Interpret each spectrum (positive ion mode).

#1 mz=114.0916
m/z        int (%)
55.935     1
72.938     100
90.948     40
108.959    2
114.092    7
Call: Ion formula probably C6H12NO+. This spectrum alone may not be enough to confirm it. Much of the strong signal is not assigned to this ion. Observed at 415 s.

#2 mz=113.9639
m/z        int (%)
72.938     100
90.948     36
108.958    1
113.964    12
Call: Probably not a sample metabolite as such: iron adduct ion, FeC2H4NO+. A better scan would help confirm this. Observed at 409 s.

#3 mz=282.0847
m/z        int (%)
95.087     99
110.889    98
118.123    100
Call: The ion is C13H13N3NaO3+. This ion alone may not settle the call. Observed at 418 s.

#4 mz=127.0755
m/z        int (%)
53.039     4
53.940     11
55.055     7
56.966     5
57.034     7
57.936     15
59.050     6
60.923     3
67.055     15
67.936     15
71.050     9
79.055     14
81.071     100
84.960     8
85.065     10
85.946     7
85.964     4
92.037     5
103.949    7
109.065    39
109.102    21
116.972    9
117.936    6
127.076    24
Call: Likely formula C7H10O2 ([M+H]+, ion C7H11O2+). Observed at 397 s.
Peaks:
- 127.076 = C7H11O2+ (precursor)
- 109.065 = C7H9O+ (loss of H2O)
- 85.065 = C5H9O+ (loss of C2H2O)
- 81.071 = C6H9+ (loss of CH2O2)
- 79.055 = C6H7+ (loss of CH4O2)
- 71.050 = C4H7O+ (loss of C3H4O)
- 67.055 = C5H7+ (loss of C2H4O2)
- 59.050 = C3H7O+ (loss of C4H4O)
- 57.034 = C3H5O+ (loss of C4H6O)
- 55.055 = C4H7+ (loss of C3H4O2)

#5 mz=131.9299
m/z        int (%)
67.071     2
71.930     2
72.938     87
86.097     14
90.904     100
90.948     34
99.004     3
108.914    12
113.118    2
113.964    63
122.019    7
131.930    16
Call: Reads as inorganic or metal-containing ion. Observed at 400 s.

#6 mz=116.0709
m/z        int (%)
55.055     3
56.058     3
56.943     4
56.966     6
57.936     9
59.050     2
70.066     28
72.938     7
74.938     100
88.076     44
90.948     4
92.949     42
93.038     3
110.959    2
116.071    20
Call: The ion is C5H10NO2+. Much of the strong signal is not assigned to this ion. Observed at 415 s.

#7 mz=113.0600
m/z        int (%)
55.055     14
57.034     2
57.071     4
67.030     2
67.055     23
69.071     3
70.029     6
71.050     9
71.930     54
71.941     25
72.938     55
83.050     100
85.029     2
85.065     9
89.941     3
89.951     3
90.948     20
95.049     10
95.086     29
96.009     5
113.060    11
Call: Likely formula C6H8O2 ([M+H]+, ion C6H9O2+). Much of the strong signal is not assigned to this ion. Observed at 433 s.

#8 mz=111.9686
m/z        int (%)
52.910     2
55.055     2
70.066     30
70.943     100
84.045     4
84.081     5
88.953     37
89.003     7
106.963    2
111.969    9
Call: Reads as inorganic or metal-containing ion. Observed at 407 s.

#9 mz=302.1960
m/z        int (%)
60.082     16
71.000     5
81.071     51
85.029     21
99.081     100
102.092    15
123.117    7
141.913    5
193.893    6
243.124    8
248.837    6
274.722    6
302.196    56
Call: Ranked ion formulas (unconfirmed): C15H28NO5+ 0.62. The first would be C15H27NO5 as [M+H]+. Assuming C15H28NO5+: fragments: 243.124 C12H19O5+, 123.117 C9H15+, 102.092 C5H12NO+, 99.081 C6H11O+, 85.029 C4H5O2+, 81.071 C6H9+, 60.082 C3H10N+. Observed at 402 s.

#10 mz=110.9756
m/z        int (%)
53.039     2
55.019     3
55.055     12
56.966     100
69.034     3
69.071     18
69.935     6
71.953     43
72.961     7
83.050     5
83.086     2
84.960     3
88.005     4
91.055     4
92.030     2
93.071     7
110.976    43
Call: Not annotated. Observed at 394 s.

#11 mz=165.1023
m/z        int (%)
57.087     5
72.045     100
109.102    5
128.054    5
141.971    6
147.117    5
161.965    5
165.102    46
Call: [M+H]+ of C9H12N2O; best candidate, uncertain: Fenuron, CN(C)C(=O)Nc1ccccc1. Observed at 423 s.
Possible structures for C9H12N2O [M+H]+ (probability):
- Fenuron, CN(C)C(=O)Nc1ccccc1: 0.56
- N,N-dimethyl-1H-azepine-3-carboxamide, CN(C)C(=O)C1=CNC=CC=C1: 0.05
- not listed: 0.39
Peaks:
- 165.102 = C9H13N2O+ (precursor)
- 109.102 = C8H13+ (loss of CN2O)
- 72.045 = C3H6NO+ (loss of C6H7N)

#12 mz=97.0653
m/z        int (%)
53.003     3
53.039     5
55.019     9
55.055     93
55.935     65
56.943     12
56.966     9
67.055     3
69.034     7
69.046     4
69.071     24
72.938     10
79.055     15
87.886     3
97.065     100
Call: Ion formula probably C6H9O+. Observed at 391 s.
Peaks:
- 97.065 = C6H9O+ (precursor)
- 79.055 = C6H7+ (loss of H2O)
- 69.071 = C5H9+ (loss of CO)
- 69.034 = C4H5O+ (loss of C2H4)
- 55.055 = C4H7+ (loss of C2H2O)
- 55.019 = C3H3O+ (loss of C3H6)
- 53.039 = C4H5+ (loss of C2H4O)

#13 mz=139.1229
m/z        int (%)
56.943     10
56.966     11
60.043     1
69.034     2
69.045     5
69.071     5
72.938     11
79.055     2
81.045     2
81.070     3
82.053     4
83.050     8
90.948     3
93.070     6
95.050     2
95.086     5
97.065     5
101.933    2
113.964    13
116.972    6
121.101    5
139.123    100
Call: Ion formula probably C8H15N2+. This spectrum alone may not be enough to confirm it. Observed at 404 s.

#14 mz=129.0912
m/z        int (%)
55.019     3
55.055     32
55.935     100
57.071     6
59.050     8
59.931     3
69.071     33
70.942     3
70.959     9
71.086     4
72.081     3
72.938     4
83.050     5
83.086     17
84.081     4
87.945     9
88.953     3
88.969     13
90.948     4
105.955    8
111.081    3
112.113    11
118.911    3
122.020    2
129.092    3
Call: Likely formula C7H12O2 ([M+H]+, ion C7H13O2+). Observed at 414 s.

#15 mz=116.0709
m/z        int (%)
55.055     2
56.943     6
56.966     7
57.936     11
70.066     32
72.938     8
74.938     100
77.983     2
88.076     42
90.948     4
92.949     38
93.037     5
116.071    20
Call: The ion is C5H10NO2+. Much of the strong signal is not assigned to this ion. Observed at 389 s.

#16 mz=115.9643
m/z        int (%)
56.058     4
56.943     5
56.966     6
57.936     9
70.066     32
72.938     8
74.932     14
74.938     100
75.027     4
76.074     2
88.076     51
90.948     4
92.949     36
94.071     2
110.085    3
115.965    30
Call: Probably not a sample metabolite as such: nickel adduct ion, NiC2H4NO+. Observed at 426 s.

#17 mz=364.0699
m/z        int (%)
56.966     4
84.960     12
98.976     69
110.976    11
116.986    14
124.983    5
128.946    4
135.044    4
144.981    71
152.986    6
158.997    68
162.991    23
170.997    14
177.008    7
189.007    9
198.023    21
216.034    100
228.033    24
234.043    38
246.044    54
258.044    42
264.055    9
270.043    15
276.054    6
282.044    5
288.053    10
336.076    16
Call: Reads as metal adduct ion. Observed at 393 s.

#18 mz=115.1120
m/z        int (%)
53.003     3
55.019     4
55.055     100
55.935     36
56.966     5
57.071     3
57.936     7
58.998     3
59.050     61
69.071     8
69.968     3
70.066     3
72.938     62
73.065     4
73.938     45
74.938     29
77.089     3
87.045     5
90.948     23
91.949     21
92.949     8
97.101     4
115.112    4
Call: Likely formula C7H14O ([M+H]+, ion C7H15O+). Much of the strong signal is not assigned to this ion. Observed at 413 s.

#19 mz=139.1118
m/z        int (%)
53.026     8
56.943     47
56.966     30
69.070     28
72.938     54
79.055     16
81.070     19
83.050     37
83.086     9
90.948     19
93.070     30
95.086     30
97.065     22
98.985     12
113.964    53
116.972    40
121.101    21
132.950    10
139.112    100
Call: Ion formula probably C9H15O+. Observed at 404 s.

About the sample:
Organism: Caenorhabditis elegans
Instrument: Q Exactive HF
Preparation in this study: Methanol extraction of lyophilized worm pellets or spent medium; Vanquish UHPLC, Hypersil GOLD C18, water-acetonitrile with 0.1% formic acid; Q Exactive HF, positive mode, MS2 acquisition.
Genotype: glo-1 null mutant
Method: MS2 acquisition: top5
Material: worm body (endo-metabolome)
Data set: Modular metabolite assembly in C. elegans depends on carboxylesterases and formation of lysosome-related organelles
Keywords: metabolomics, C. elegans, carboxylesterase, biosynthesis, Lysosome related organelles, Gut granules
